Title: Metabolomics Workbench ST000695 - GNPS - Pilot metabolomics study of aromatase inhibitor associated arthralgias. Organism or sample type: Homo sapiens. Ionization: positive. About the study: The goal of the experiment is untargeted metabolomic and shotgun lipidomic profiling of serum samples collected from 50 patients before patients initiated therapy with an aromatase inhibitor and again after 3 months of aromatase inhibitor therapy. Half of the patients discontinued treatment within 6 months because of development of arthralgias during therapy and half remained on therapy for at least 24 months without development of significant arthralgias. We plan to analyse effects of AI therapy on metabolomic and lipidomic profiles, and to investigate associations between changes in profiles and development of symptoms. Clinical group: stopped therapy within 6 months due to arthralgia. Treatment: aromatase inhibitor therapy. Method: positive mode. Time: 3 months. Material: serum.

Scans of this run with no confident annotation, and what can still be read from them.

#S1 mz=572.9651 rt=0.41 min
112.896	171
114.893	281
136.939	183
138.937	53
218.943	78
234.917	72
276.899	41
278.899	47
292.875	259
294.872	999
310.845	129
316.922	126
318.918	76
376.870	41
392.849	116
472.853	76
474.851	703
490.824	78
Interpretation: Reads as inorganic or metal-containing ion.

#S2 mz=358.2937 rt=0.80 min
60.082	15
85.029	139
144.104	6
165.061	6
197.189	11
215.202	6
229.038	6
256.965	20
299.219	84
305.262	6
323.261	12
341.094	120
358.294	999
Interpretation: Ion formula C20H40NO4+; adduct and structure open.

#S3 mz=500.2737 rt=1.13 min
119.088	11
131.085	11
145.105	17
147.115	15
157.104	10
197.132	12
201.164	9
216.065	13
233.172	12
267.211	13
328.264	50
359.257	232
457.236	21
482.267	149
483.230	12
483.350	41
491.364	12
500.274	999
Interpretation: Probably LPE 20:5, C25H42NO7P, as [M+H]+.
Fragment ions: m/z 131.085 C10H11+; m/z 197.132 C15H17+; m/z 216.065 C12H10NO3+; m/z 267.211 C20H27+; m/z 328.264 C22H34NO+ loss of C3H9O6P; m/z 359.257 C23H35O3+ loss of C2H8NO4P; m/z 457.236 C23H38O7P+ loss of C2H5N; m/z 482.267 C25H41NO6P+ loss of H2O; m/z 500.274 C25H43NO7P+ precursor

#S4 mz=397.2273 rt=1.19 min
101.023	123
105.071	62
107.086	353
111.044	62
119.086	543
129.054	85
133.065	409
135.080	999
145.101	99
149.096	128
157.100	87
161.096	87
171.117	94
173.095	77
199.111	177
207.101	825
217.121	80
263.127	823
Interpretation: Low-mass fragments fit 171.117 C13H15+, 145.101 C11H13+, 119.086 C9H11+, 107.086 C8H11+, 105.071 C8H9+, 101.023 C4H5O3+.

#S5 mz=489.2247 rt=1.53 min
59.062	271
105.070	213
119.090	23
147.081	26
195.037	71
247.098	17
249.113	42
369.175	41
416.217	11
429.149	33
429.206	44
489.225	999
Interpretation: Precursor loses C2H4O2 to 429.206. Low-mass fragments fit 105.070 C8H9+.

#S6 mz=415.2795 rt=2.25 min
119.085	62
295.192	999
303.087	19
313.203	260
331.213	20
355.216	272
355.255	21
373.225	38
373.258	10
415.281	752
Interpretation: Ion formula C21H44KO5+; adduct and structure open. Another ion of the same compound would help confirm this. Much of the strong signal is not assigned to this ion.

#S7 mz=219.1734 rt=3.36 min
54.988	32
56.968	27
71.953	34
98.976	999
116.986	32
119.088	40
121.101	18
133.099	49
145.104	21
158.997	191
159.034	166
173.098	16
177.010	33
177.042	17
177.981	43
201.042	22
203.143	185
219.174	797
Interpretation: Best ion formula, uncertain: C15H23O+. The call may need more than this one scan. Much of the strong signal is not assigned to this ion.

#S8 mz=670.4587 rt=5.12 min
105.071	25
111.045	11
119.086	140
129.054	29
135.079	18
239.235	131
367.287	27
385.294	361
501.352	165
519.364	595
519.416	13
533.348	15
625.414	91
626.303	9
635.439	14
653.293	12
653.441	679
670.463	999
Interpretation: Best ion formula, uncertain: C40H64NO7+.
Fragment ions: m/z 119.086 C9H11+; m/z 129.054 C6H9O3+; m/z 239.235 C16H31O+; m/z 385.294 C22H41O5+; m/z 519.364 C31H51O6+ loss of C9H13NO; m/z 625.414 C38H57O7+ loss of C2H7N; m/z 653.441 C40H61O7+ loss of NH3; m/z 670.463 C40H64NO7+ precursor

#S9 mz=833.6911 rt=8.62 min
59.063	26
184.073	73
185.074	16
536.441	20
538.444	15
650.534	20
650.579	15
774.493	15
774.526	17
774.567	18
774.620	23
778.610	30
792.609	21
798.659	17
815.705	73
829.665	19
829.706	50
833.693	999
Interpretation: Precursor loses H2O + NH3 to 798.659, C3H9N to 774.620.

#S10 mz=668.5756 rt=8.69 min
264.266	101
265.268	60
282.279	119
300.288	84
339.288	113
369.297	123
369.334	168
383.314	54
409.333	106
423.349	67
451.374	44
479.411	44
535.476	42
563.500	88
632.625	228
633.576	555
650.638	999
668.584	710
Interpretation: Best ion formula, uncertain: C40H78NO6+. The call may need more than this one scan.

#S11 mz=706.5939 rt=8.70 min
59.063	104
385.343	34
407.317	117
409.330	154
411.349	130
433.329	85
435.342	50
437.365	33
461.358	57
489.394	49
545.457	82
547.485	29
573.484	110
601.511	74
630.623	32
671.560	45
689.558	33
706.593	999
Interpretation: Best ion formula, uncertain: C43H80NO6+.
Fragment ions: m/z 407.317 C25H43O4+; m/z 409.330 C25H45O4+; m/z 411.349 C25H47O4+; m/z 433.329 C27H45O4+; m/z 437.365 C27H49O4+; m/z 489.394 C31H53O4+; m/z 545.457 C35H61O4+ loss of C8H19NO2; m/z 573.484 C37H65O4+ loss of C6H15NO2; m/z 601.511 C38H67NO4+•; m/z 671.560 C43H75O5+ loss of H2O + NH3; m/z 706.593 C43H80NO6+ precursor

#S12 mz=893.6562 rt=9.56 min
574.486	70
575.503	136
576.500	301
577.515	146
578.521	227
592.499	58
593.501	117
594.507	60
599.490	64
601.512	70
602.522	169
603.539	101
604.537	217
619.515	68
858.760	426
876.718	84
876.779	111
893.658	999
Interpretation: Ion formula C57H90NaO6+; adduct and structure open. Another ion of the same compound would help confirm this.

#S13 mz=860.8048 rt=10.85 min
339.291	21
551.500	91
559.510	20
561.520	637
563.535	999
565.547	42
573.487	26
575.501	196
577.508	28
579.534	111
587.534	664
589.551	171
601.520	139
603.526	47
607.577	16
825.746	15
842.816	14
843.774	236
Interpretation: Best ion formula, uncertain: C55H106NO5+. Another ion of the same compound would help confirm this.

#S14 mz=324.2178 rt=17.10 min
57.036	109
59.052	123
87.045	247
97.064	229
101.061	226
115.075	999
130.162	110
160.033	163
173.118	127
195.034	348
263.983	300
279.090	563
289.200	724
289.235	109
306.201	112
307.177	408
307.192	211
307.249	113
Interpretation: Precursor loses NH3 to 307.192. Low-mass fragments fit 87.045 C4H7O2+.
